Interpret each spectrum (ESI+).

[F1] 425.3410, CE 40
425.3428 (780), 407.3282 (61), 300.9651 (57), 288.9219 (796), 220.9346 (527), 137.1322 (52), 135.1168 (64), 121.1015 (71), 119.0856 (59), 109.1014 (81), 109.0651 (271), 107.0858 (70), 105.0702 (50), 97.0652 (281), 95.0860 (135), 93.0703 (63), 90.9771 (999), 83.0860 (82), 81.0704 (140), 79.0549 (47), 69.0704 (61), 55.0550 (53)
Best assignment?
Tentative composition C29H45O2+. This scan alone may not settle the call. Much of the strong signal is not assigned to this ion. The spectrum may be mixed. Retention time: 10.3 min.

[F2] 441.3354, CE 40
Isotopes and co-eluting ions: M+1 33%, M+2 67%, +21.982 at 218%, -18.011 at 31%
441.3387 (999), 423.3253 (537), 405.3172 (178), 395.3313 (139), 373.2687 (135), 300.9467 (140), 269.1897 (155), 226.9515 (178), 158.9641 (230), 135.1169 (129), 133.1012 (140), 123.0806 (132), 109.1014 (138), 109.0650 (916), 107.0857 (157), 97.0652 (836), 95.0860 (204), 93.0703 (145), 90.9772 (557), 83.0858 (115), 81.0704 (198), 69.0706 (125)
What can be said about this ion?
Ion C29H45O3+, likely [M+H]+ of C29H44O3; structure open. Confidence 0.77. Retention time: 10.3 min.
Peaks: 69.0706 = C5H9+; 81.0704 = C6H9+; 83.0858 = C6H11+; 93.0703 = C7H9+; 95.0860 = C7H11+; 97.0652 = C6H9O+; 107.0857 = C8H11+; 109.0650 = C7H9O+; 109.1014 = C8H13+; 123.0806 = C8H11O+; 133.1012 = C10H13+; 135.1169 = C10H15+; 269.1897 = C19H25O+ (loss of C10H20O2); 395.3313 = C28H43O+ (loss of CH2O2); 405.3172 = C29H41O+ (loss of 2 H2O); 423.3253 = C29H43O2+ (loss of H2O); 441.3387 = C29H45O3+ precursor

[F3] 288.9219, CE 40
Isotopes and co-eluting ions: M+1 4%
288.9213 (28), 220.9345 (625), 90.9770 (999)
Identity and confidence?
Likely inorganic or metal-containing ion. Confidence 0.80. Retention time: 10.3 min.

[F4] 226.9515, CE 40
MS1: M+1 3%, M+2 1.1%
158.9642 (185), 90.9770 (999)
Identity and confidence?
Likely salt cluster ion: C3HO4F3Na3+. Confidence 0.97. Retention time: 10.3 min.

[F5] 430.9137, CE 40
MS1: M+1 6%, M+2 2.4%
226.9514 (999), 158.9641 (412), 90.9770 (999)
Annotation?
Likely inorganic or metal-containing ion. Confidence 0.80. Retention time: 10.3 min.

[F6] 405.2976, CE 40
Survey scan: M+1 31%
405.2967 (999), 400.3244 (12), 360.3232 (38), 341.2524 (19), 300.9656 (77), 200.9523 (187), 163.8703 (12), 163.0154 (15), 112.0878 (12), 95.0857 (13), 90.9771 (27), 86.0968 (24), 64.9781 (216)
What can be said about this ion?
Low-mass fragments fit 95.0857 C7H11+, 86.0968 C5H12N+. Retention time: 10.3 min.

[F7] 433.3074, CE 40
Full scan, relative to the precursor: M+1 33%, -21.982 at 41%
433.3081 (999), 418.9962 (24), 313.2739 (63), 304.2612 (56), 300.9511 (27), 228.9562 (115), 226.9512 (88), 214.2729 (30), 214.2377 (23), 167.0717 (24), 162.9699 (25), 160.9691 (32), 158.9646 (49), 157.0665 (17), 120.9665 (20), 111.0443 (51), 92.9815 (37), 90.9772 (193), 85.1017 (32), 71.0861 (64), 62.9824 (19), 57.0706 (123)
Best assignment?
Low-mass fragments fit 111.0443 C6H7O2+, 85.1017 C6H13+, 71.0861 C5H11+, 57.0706 C4H9+. Retention time: 10.3 min.

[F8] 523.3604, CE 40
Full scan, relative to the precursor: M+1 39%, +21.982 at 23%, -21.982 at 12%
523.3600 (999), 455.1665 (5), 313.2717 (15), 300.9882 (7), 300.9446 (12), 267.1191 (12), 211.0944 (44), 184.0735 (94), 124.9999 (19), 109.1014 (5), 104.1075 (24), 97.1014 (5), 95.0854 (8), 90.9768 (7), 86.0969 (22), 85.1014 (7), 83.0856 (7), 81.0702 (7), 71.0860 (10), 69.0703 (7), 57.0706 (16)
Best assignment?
Low-mass fragments fit 109.1014 C8H13+, 104.1075 C5H14NO+, 97.1014 C7H13+, 95.0854 C7H11+, 86.0969 C5H12N+, 85.1014 C6H13+, 83.0856 C6H11+, 81.0702 C6H9+, 71.0860 C5H11+, 69.0703 C5H9+, 57.0706 C4H9+. Often a marker: 104.1075 (choline); isomers are possible. Retention time: 10.3 min.

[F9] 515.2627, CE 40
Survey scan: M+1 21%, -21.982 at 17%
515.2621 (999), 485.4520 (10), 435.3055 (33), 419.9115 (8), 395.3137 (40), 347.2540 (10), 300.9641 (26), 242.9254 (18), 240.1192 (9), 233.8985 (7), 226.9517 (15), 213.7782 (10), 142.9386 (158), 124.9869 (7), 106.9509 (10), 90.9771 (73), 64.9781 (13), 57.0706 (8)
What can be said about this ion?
Losses from the precursor: SO3 to 435.3055. Low-mass fragments fit 57.0706 C4H9+. Retention time: 10.3 min.

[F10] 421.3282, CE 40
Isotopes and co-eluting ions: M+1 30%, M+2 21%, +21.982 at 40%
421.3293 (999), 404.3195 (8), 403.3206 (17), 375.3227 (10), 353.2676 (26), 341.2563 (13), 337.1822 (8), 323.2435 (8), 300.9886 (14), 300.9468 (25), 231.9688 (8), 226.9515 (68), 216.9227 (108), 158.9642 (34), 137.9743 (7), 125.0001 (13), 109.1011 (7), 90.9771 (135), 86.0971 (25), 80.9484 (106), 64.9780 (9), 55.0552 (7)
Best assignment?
Losses from the precursor: C5H8 to 353.2676. Low-mass fragments fit 109.1011 C8H13+, 86.0971 C5H12N+. Often a marker: 86.0971 (leucine or isoleucine immonium); isomers are possible. Retention time: 10.3 min.

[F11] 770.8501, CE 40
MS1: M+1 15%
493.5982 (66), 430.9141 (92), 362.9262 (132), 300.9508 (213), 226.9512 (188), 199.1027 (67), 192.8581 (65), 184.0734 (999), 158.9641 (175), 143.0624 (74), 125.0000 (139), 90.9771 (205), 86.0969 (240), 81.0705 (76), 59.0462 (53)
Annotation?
Low-mass fragments fit 86.0969 C5H12N+, 81.0705 C6H9+. Retention time: 10.3 min.

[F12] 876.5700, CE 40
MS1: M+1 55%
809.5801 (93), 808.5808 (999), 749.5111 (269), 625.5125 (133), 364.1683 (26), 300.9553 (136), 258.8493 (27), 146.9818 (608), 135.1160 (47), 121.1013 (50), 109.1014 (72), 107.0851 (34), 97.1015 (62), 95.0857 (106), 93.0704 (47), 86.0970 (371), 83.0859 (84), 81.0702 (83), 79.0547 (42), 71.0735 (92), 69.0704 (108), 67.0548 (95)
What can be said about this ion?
Low-mass fragments fit 109.1014 C8H13+, 97.1015 C7H13+, 95.0857 C7H11+, 86.0970 C5H12N+, 83.0859 C6H11+, 81.0702 C6H9+, 69.0704 C5H9+, 67.0548 C5H7+. Often a marker: 86.0970 (leucine or isoleucine immonium); isomers are possible. Retention time: 10.3 min.

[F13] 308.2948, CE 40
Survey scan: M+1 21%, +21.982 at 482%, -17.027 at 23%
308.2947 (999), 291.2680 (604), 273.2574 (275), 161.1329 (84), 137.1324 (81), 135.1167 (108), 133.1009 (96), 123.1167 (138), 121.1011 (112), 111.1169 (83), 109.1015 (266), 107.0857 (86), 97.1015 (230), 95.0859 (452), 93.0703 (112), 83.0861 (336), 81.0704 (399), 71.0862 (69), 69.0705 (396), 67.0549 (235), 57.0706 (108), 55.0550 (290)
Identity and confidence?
Ion C20H38NO+, likely [M+H]+ of C20H37NO; structure open. Confidence 0.86. Retention time: 10.3 min.
Peaks: 55.0550 = C4H7+; 57.0706 = C4H9+; 67.0549 = C5H7+; 69.0705 = C5H9+; 71.0862 = C5H11+; 81.0704 = C6H9+; 83.0861 = C6H11+; 93.0703 = C7H9+; 95.0859 = C7H11+; 97.1015 = C7H13+; 107.0857 = C8H11+; 109.1015 = C8H13+ (loss of C12H25NO); 111.1169 = C8H15+ (loss of C12H23NO); 121.1011 = C9H13+ (loss of C11H25NO); 123.1167 = C9H15+ (loss of C11H23NO); 133.1009 = C10H13+ (loss of C10H25NO); 135.1167 = C10H15+ (loss of C10H23NO); 137.1324 = C10H17+ (loss of C10H21NO); 161.1329 = C12H17+ (loss of C8H21NO); 273.2574 = C20H33+ (loss of H2O + NH3); 291.2680 = C20H35O+ (loss of NH3); 308.2947 = C20H38NO+ precursor

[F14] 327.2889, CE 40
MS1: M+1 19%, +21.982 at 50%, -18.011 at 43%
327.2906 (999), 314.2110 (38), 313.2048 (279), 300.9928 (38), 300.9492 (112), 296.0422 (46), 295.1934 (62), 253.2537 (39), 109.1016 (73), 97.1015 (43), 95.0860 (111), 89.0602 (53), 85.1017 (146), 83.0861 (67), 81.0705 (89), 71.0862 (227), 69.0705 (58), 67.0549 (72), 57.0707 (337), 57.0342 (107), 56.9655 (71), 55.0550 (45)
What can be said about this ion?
A weak lead: MG 17:0, C20H40O4, [M+H-H2O]+. Confidence 0.53. Retention time: 10.3 min.
Peaks: 55.0550 = C4H7+; 57.0342 = C3H5O+; 57.0707 = C4H9+; 67.0549 = C5H7+; 69.0705 = C5H9+; 71.0862 = C5H11+; 81.0705 = C6H9+; 83.0861 = C6H11+; 85.1017 = C6H13+; 95.0860 = C7H11+; 97.1015 = C7H13+; 109.1016 = C8H13+; 253.2537 = C17H33O+ (loss of C3H6O2); 327.2906 = C20H39O3+ precursor

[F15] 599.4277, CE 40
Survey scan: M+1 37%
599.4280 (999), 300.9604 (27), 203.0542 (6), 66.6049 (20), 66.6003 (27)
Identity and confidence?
Tentative composition C35H60NaO6+. Retention time: 10.3 min.

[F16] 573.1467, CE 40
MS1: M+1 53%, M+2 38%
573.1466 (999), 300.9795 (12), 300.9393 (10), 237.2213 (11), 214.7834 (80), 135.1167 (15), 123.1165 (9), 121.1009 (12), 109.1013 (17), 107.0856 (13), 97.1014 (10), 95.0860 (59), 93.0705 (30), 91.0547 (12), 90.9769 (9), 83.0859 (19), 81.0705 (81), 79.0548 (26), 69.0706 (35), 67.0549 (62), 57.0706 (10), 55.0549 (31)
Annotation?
Low-mass fragments fit 135.1167 C10H15+, 123.1165 C9H15+, 121.1009 C9H13+, 109.1013 C8H13+, 107.0856 C8H11+, 97.1014 C7H13+, 95.0860 C7H11+, 93.0705 C7H9+, 91.0547 C7H7+, 83.0859 C6H11+, 81.0705 C6H9+, 79.0548 C6H7+, 69.0706 C5H9+, 67.0549 C5H7+, 57.0706 C4H9+, 55.0549 C4H7+. Retention time: 10.3 min.

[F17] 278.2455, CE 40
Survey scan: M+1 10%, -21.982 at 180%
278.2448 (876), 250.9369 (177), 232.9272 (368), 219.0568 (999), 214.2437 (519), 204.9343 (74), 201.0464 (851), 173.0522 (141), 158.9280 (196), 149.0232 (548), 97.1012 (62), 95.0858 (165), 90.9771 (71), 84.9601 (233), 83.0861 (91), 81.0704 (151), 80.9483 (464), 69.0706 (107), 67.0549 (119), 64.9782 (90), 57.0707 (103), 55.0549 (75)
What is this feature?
Ion formula C16H33NNaO+; adduct and structure open. Another ion of the same compound would help confirm this. Much of the strong signal is not assigned to this ion. Retention time: 10.3 min.

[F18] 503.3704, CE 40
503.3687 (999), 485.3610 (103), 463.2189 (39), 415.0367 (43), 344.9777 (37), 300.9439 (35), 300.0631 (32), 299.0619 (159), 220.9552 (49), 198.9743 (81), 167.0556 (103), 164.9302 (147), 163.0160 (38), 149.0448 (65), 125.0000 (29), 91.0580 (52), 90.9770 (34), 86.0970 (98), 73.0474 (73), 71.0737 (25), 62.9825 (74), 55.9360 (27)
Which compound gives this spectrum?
Losses from the precursor: H2O to 485.3610. Low-mass fragments fit 86.0970 C5H12N+. The spectrum may be mixed. Retention time: 10.3 min.

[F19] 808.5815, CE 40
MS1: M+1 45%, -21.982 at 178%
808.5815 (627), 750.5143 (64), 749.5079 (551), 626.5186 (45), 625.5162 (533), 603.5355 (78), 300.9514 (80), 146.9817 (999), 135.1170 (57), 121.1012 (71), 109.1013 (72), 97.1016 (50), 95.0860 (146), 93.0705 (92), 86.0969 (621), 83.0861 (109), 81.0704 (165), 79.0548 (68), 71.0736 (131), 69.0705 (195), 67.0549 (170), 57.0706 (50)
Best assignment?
Tentative composition C44H84NNaO8P+. Class: Glycerophospholipids. Confidence 0.77. Retention time: 10.3 min.
Peaks: 57.0706 = C4H9+; 67.0549 = C5H7+; 69.0705 = C5H9+; 79.0548 = C6H7+; 81.0704 = C6H9+; 83.0861 = C6H11+; 86.0969 = C5H12N+; 93.0705 = C7H9+; 95.0860 = C7H11+; 97.1016 = C7H13+; 109.1013 = C8H13+; 121.1012 = C9H13+; 135.1170 = C10H15+; 146.9817 = C2H5NaO4P+; 749.5079 = C41H75NaO8P+ (loss of C3H9N); 808.5815 = C44H84NNaO8P+ precursor

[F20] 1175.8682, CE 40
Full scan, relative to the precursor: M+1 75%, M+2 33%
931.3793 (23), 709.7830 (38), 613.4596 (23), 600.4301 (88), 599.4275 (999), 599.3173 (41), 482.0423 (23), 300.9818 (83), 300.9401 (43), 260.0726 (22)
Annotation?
Ion formula C70H120NaO12+; adduct and structure open. Another ion of the same compound would help confirm this. Much of the strong signal is not assigned to this ion. Retention time: 10.3 min.

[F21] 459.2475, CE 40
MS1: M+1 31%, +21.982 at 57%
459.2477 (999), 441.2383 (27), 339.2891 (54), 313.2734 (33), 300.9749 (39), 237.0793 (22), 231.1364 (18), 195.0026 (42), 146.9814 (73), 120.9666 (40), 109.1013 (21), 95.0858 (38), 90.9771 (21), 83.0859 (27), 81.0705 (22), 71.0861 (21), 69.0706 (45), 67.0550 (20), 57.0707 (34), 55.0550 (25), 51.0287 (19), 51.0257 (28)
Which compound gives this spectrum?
Ion C21H41NaO7P+, likely [M+Na]+ of C21H41O7P; structure open. Confidence 0.93. Retention time: 10.2 min.
Peaks: 55.0550 = C4H7+; 57.0707 = C4H9+; 67.0550 = C5H7+; 69.0706 = C5H9+; 71.0861 = C5H11+; 81.0705 = C6H9+; 83.0859 = C6H11+; 95.0858 = C7H11+; 109.1013 = C8H13+; 146.9814 = C2H5NaO4P+; 195.0026 = C3H9NaO6P+; 313.2734 = C19H37O3+ (loss of C2H4NaO4P); 339.2891 = C19H40NaO3+ (loss of C2HO4P); 441.2383 = C21H39NaO6P+ (loss of H2O); 459.2477 = C21H41NaO7P+ precursor

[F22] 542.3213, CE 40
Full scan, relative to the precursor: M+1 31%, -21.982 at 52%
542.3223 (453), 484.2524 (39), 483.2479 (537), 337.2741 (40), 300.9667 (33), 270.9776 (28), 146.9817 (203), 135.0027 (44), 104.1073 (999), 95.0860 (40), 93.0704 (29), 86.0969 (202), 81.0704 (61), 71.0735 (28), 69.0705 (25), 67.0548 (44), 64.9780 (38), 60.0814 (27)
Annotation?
Ion C26H50NNaO7P+, likely [M+Na]+ of C26H50NO7P; structure open. Class: Glycerophospholipids. Confidence 0.96. Retention time: 10.3 min.
Peaks: 67.0548 = C5H7+; 81.0704 = C6H9+; 86.0969 = C5H12N+; 104.1073 = C5H14NO+; 146.9817 = C2H5NaO4P+; 337.2741 = C21H37O3+; 483.2479 = C23H41NaO7P+ (loss of C3H9N); 542.3223 = C26H50NNaO7P+ precursor

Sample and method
Sample origin: Triticum aestivum
Instrument: Thermo Q Exactive HF-X Orbitrap
Sample: method: positive polarity, C18; material: grain; strain: Zhengmai 7698; extract: 80% methanol; sample source: wheat grains; cultivar: ZM7698
Project: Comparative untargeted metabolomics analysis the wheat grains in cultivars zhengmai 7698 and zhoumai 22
